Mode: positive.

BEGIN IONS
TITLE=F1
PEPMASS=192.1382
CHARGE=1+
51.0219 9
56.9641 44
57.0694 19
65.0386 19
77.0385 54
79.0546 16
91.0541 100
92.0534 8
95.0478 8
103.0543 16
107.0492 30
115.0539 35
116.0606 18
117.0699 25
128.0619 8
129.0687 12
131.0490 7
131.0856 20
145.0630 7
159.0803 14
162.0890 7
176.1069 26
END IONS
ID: Likely formula C12H17NO ([M+H]+, ion C12H18NO+). Eluted at 8.4 min.
Peaks: 51.0219 C4H3+; 57.0694 C4H9+; 65.0386 C5H5+; 77.0385 C6H5+; 79.0546 C6H7+; 91.0541 C7H7+; 103.0543 C8H7+; 107.0492 C7H7O+; 115.0539 C9H7+; 117.0699 C9H9+; 129.0687 C10H9+; 131.0856 C10H11+; 176.1069 C11H14NO+

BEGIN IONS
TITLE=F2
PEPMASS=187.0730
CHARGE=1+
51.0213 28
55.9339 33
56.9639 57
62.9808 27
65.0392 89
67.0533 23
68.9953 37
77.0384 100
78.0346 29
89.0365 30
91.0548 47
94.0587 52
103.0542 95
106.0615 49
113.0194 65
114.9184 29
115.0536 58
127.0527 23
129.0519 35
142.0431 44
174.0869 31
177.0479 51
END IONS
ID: Best ion formula, uncertain: C10H12NaO2+. Much of the strong signal is not assigned to this ion. Eluted at 8.4 min.

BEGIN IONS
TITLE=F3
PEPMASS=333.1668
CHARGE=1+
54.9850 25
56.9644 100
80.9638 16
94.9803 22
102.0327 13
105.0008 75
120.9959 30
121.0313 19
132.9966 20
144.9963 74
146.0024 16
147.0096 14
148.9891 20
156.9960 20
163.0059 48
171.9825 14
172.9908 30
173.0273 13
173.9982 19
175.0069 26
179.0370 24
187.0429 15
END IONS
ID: Best ion formula, uncertain: C15H21N6O3+. A better scan would help confirm this. Much of the strong signal is not assigned to this ion. Eluted at 8.8 min.

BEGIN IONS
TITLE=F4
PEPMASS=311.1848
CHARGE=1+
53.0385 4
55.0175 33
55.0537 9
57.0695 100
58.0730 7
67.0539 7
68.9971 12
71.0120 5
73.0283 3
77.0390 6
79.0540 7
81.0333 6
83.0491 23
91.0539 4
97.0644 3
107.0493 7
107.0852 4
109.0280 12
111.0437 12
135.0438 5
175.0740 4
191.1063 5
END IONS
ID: Best ion formula, uncertain: C17H27O5+. A better scan would help confirm this. Eluted at 8.8 min.
Peaks: 53.0385 C4H5+; 55.0175 C3H3O+; 55.0537 C4H7+; 57.0695 C4H9+; 67.0539 C5H7+; 68.9971 C3HO2+; 71.0120 C3H3O2+; 77.0390 C6H5+; 79.0540 C6H7+; 81.0333 C5H5O+; 83.0491 C5H7O+; 107.0493 C7H7O+; 109.0280 C6H5O2+; 111.0437 C6H7O2+; 135.0438 C8H7O2+; 191.1063 C12H15O2+

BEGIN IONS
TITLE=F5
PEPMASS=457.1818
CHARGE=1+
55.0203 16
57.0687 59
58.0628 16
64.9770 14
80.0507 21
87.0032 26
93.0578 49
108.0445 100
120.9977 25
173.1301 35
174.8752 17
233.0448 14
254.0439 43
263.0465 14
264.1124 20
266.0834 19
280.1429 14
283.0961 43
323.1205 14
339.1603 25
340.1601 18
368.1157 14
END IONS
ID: By mass alone: 108.0445 C6H6NO+. Eluted at 9.0 min.

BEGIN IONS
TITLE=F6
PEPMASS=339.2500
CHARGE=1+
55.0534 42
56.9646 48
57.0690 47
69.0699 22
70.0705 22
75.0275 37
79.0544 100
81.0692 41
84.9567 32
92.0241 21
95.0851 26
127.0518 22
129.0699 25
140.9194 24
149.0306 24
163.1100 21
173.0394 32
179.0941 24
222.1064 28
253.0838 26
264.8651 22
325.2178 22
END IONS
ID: By mass alone: 129.0699 C10H9+, 95.0851 C7H11+, 92.0241 C4H2N3+, 81.0692 C6H9+, 79.0544 C6H7+, 69.0699 C5H9+, 55.0534 C4H7+. Eluted at 9.0 min.

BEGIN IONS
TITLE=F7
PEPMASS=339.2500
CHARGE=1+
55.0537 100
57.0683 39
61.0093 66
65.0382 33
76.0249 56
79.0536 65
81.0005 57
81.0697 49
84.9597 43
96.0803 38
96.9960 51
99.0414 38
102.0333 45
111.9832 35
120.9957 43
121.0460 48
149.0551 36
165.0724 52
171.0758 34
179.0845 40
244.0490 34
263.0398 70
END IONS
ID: By mass alone: 102.0333 C7H4N+, 96.0803 C6H10N+, 81.0697 C6H9+, 79.0536 C6H7+, 65.0382 C5H5+, 55.0537 C4H7+. Eluted at 9.1 min.

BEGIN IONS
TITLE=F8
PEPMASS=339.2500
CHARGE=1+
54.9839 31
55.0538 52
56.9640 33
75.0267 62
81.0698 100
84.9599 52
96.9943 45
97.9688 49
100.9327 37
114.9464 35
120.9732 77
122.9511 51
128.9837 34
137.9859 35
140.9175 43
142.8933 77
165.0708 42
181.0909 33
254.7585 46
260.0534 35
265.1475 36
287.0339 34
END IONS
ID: By mass alone: 81.0698 C6H9+, 55.0538 C4H7+. Eluted at 9.2 min.

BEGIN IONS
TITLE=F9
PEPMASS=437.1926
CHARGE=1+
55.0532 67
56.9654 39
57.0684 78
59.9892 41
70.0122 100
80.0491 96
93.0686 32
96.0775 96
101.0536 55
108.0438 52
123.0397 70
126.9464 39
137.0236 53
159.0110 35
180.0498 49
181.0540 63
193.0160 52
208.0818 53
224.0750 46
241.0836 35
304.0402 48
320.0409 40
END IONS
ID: By mass alone: 80.0491 C5H6N+. Eluted at 9.4 min.

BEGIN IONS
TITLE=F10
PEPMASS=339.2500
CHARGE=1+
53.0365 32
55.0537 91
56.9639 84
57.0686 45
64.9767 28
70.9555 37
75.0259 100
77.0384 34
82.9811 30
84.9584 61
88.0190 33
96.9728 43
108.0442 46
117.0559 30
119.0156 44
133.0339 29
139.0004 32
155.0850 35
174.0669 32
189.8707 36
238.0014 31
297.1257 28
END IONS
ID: By mass alone: 108.0442 C6H6NO+, 77.0384 C6H5+, 55.0537 C4H7+. Eluted at 9.4 min.

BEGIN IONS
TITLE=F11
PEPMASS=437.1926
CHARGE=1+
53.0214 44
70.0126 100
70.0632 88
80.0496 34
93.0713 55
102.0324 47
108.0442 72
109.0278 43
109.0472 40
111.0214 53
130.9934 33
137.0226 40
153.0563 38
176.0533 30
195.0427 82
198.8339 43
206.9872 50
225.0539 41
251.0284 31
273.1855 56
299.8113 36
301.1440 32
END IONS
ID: By mass alone: 108.0442 C6H6NO+, 80.0496 C5H6N+. Eluted at 9.4 min.

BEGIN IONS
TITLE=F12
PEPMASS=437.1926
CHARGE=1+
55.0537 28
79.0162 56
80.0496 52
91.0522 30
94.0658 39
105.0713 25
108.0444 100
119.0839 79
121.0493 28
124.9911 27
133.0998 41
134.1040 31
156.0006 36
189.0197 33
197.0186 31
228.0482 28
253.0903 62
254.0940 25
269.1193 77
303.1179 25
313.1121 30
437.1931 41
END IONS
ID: By mass alone: 108.0444 C6H6NO+, 80.0496 C5H6N+, 55.0537 C4H7+. Eluted at 9.5 min.

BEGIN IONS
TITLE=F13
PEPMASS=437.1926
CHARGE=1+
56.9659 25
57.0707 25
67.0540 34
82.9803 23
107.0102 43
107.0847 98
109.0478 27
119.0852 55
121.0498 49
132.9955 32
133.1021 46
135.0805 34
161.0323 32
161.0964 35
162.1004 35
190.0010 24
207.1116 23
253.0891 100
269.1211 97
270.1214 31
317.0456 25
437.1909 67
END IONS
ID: By mass alone: 135.0805 C9H11O+, 119.0852 C9H11+, 107.0847 C8H11+, 67.0540 C5H7+. Eluted at 9.6 min.

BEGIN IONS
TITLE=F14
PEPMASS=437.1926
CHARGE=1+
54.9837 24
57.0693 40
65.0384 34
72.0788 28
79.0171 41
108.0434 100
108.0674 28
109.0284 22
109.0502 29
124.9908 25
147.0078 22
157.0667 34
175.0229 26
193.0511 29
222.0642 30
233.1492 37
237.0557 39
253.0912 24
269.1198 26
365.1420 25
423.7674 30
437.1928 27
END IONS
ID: By mass alone: 109.0284 C6H5O2+, 79.0171 C5H3O+, 65.0384 C5H5+, 57.0693 C4H9+. Eluted at 9.6 min.

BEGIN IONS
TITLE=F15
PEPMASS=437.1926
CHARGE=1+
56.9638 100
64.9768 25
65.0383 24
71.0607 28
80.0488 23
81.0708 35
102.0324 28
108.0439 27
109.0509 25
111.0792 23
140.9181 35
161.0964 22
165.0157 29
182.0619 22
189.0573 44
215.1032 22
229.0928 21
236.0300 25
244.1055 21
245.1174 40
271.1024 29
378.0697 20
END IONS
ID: By mass alone: 80.0488 C5H6N+, 71.0607 C3H7N2+, 65.0383 C5H5+. Eluted at 9.8 min.

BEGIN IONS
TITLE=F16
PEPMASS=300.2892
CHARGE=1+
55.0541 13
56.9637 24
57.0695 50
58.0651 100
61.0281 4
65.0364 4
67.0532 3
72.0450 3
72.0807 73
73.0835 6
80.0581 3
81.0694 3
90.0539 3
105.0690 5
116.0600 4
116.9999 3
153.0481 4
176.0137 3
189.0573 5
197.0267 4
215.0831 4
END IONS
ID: Likely formula C18H37NO2 ([M+H]+, ion C18H38NO2+). Eluted at 9.9 min.
Peaks: 55.0541 C4H7+; 57.0695 C4H9+; 58.0651 C3H8N+; 61.0281 C2H5O2+; 72.0807 C4H10N+; 105.0690 C8H9+

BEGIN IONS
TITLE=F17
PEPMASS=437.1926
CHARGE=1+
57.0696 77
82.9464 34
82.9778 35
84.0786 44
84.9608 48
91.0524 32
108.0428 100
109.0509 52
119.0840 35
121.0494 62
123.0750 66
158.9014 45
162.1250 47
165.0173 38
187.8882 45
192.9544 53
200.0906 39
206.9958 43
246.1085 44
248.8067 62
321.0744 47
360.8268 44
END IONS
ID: Best ion formula, uncertain: C24H30NaO6+. A better scan would help confirm this. Much of the strong signal is not assigned to this ion. Eluted at 9.9 min.

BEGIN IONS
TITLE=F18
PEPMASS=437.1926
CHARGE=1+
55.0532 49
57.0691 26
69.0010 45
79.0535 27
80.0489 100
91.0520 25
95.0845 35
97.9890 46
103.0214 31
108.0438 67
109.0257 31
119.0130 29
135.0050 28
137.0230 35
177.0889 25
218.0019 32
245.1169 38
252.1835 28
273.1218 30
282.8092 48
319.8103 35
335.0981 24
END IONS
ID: Best ion formula, uncertain: C24H30NaO6+. Much of the strong signal is not assigned to this ion. Eluted at 10.0 min.

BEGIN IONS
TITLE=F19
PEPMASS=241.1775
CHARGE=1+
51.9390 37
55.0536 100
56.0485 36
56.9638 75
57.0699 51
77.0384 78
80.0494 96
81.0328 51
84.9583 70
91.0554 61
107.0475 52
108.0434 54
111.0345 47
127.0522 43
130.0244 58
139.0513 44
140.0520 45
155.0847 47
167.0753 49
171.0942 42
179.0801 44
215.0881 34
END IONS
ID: By mass alone: 57.0699 C4H9+, 55.0536 C4H7+. Eluted at 10.1 min.

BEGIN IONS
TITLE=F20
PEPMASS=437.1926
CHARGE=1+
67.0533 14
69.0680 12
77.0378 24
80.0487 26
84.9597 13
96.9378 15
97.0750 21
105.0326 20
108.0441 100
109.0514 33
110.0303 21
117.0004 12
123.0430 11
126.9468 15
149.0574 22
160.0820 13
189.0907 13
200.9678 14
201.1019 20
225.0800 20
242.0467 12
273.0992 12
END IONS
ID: Best ion formula, uncertain: C24H30NaO6+. A better scan would help confirm this. Much of the strong signal is not assigned to this ion. Eluted at 10.1 min.

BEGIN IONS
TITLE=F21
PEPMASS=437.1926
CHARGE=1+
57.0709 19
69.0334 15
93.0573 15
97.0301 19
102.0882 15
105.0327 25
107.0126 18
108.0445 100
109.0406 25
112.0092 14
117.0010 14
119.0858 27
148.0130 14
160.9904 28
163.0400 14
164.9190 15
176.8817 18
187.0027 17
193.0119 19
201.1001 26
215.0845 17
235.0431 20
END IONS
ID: Best ion formula, uncertain: C24H30NaO6+. A better scan would help confirm this. Much of the strong signal is not assigned to this ion. Eluted at 10.2 min.

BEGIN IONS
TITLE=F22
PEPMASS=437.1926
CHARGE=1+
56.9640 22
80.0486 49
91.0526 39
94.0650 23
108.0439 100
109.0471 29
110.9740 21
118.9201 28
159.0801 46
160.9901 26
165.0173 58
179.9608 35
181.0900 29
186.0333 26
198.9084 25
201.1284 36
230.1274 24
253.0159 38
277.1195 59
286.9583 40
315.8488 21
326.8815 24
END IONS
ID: By mass alone: 94.0650 C6H8N+, 80.0486 C5H6N+. Eluted at 10.2 min.

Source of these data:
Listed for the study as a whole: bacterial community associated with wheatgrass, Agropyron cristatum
Instrument: Agilent iFunnel 6550 Q-ToF LC/MS System
Study design: Time-course study of the metabolic stability of control and wheatgrass-associated mixed microbial cultures.
Material: mixed microbial culture
Title: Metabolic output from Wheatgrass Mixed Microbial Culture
